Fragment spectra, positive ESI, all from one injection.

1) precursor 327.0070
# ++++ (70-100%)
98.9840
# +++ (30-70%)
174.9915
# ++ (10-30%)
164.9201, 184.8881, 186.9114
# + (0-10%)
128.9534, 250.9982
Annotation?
Best ion formula, uncertain: C9H19Cl3O4P+. Class: Organic phosphoric acids and derivatives. Estimated probability 0.57. tR 1.4 min.
Chance of each structure for C9H18Cl3O4P [M+H]+: Tris(1-chloro-2-propyl)phosphate, CC(CCl)OP(=O)(OC(C)CCl)OC(C)CCl: 0.20 | not listed: 0.80

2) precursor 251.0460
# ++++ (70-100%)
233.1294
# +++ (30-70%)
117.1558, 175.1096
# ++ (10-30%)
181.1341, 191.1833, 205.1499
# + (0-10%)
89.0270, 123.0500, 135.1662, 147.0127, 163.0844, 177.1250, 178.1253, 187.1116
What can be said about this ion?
Likely inorganic or metal-containing ion. This scan alone may not settle the call. Estimated probability 0.78. tR 1.4 min.

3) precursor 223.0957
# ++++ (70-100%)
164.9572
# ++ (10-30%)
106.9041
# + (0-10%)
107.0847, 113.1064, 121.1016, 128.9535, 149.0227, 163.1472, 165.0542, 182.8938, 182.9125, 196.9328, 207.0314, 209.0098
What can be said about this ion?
Best ion formula, uncertain: C12H15O4+. The call may need more than this one scan. Much of the strong signal is not assigned to this ion. tR 1.5 min.

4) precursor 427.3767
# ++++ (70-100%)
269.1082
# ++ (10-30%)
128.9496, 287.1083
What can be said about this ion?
The ion is C26H51O4+. This scan alone may not settle the call. Much of the strong signal is not assigned to this ion. tR 1.6 min.

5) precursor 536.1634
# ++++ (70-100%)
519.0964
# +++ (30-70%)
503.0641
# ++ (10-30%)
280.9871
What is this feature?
Likely siloxane background ion. This scan alone may not settle the call. Estimated probability 0.93. tR 1.6 min.

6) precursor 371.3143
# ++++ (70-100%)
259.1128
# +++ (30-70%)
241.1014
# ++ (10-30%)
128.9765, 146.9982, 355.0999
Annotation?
The ion is C22H43O4+. This scan alone may not settle the call. Much of the strong signal is not assigned to this ion. tR 1.6 min.

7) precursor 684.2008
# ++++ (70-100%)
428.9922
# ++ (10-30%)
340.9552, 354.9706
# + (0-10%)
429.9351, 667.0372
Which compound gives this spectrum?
Likely siloxane background ion. This scan alone may not settle the call. Estimated probability 0.93. tR 1.9 min.

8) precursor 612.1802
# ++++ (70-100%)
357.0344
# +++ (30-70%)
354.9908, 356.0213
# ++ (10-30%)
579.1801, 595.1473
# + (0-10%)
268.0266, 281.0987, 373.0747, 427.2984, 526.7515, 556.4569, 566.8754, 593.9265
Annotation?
Likely siloxane background ion. This scan alone may not settle the call. Estimated probability 0.93. tR 1.9 min.

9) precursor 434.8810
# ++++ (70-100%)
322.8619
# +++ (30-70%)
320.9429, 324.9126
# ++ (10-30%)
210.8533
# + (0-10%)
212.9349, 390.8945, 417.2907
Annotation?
Likely inorganic or metal-containing ion. Estimated probability 0.80. tR 1.9 min.

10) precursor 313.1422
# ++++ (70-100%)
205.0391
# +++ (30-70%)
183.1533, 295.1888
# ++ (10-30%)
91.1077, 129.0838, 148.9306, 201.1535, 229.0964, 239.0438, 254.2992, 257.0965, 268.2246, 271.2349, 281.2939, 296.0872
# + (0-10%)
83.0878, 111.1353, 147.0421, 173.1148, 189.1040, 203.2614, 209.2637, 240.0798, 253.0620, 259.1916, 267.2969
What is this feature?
Best ion formula, uncertain: C19H21O4+. This scan alone may not settle the call. Much of the strong signal is not assigned to this ion. tR 2.1 min.

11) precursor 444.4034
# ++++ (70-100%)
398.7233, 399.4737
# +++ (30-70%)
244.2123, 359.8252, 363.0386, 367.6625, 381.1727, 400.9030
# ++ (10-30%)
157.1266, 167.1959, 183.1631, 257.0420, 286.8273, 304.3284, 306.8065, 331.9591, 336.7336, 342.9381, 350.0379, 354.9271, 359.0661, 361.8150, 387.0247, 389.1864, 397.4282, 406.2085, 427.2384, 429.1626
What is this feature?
Best ion formula, uncertain: C26H54NO4+. This scan alone may not settle the call. Much of the strong signal is not assigned to this ion. tR 2.1 min.

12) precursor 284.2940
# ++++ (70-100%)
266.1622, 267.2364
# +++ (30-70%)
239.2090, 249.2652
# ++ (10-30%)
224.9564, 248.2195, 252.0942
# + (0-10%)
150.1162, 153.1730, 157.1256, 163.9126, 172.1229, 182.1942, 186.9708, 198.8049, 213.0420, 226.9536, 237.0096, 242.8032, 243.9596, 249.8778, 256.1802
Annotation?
Best ion formula, uncertain: C18H38NO+. Much of the strong signal is not assigned to this ion. tR 2.2 min.

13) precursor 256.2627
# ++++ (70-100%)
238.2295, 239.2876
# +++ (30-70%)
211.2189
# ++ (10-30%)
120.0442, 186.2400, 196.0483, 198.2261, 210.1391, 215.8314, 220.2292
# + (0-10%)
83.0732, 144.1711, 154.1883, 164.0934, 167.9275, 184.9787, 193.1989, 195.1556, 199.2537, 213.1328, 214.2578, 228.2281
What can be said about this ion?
Best ion formula, uncertain: C16H34NO+. Much of the strong signal is not assigned to this ion. tR 2.2 min.

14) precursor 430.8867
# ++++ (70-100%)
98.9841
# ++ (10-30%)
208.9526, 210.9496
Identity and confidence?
Likely inorganic or metal-containing ion. Estimated probability 0.80. tR 2.2 min.

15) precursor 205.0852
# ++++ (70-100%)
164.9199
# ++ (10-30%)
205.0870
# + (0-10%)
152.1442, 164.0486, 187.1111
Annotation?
Likely inorganic or metal-containing ion. This scan alone may not settle the call. Estimated probability 0.78. tR 2.3 min.

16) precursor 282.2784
# ++++ (70-100%)
282.2784 [precursor]
# +++ (30-70%)
247.2412 [C18H31+ (loss of H2O + NH3)], 265.2518 [C18H33O+ (loss of NH3)]
# ++ (10-30%)
97.1010 [C7H13+ (loss of C11H23NO)], 111.1166 [C8H15+ (loss of C10H21NO)], 114.0911 [C6H12NO+ (loss of C12H24)], 128.1067 [C7H14NO+ (loss of C11H22)], 135.1164 [C10H15+ (loss of C8H21NO)], 149.1321 [C11H17+ (loss of C7H19NO)]
# + (0-10%)
95.0853 [C7H11+ (loss of C11H25NO)], 97.0647 [C6H9O+ (loss of C12H27N)], 100.0755 [C5H10NO+ (loss of C13H26)], 109.1009 [C8H13+ (loss of C10H23NO)], 111.0802 [C7H11O+ (loss of C11H25N)], 121.1009 [C9H13+ (loss of C9H23NO)], 123.1165 [C9H15+ (loss of C9H21NO)], 125.0958 [C8H13O+ (loss of C10H23N)], 125.1322 [C9H17+ (loss of C9H19NO)], 139.1113 [C9H15O+ (loss of C9H21N)], 142.1222 [C8H16NO+ (loss of C10H20)], 153.1268 [C10H17O+ (loss of C8H19N)], 156.1377 [C9H18NO+ (loss of C9H18)], 163.1476, 170.1534 [C10H20NO+ (loss of C8H16)], 177.1634, 191.1788, 198.1850 [C12H24NO+ (loss of C6H12)], 212.2006 [C13H26NO+ (loss of C5H10)]
What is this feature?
Tentatively the lipid FA 18:1 amide (C18H35NO, [M+H]+). Estimated probability 0.50. tR 2.3 min.

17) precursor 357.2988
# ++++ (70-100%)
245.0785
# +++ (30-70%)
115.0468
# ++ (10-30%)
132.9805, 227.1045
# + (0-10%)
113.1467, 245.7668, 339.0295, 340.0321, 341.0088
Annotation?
The ion is C21H41O4+. This scan alone may not settle the call. Much of the strong signal is not assigned to this ion. tR 2.4 min.

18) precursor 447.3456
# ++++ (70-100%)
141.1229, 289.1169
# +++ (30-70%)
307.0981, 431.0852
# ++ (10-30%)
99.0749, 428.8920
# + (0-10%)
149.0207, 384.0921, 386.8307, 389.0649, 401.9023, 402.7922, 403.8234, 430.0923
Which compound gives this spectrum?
Best ion formula, uncertain: C28H47O4+. This scan alone may not settle the call. Much of the strong signal is not assigned to this ion. tR 2.4 min.

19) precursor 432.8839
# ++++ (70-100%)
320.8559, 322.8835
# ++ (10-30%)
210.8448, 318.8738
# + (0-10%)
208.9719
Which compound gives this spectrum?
Likely inorganic or metal-containing ion. This scan alone may not settle the call. Estimated probability 0.78. tR 2.4 min.

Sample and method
Organism or sample type: Mus musculus
Mass spectrometer: LTQ Orbitrap Velos
Method: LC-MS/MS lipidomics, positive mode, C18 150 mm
Time: 6 days
Extract: MPLEx chloroform/methanol, lipid phase
Treatment: mock (PBS)
Material: brain cortex
Strain: C57BL/6J
Project: Mouse cortex lipidome response to West Nile Virus
Repository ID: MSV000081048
